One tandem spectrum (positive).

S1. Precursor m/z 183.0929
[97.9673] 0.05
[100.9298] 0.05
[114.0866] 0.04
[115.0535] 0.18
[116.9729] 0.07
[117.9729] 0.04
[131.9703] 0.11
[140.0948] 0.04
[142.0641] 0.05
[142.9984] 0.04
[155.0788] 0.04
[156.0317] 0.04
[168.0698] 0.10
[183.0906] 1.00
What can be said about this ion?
Low-mass fragments fit 115.0535 C9H7+. Formula: undetermined. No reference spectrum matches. Retention time: 4.4 min.

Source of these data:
MS platform: maXis
Study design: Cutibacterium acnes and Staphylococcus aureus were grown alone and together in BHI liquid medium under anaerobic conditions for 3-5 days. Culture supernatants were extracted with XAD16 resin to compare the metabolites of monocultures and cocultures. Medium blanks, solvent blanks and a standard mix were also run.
Sample metadata: run type: blank; method: C18 reversed phase, ESI positive, maXis Q-TOF
Study: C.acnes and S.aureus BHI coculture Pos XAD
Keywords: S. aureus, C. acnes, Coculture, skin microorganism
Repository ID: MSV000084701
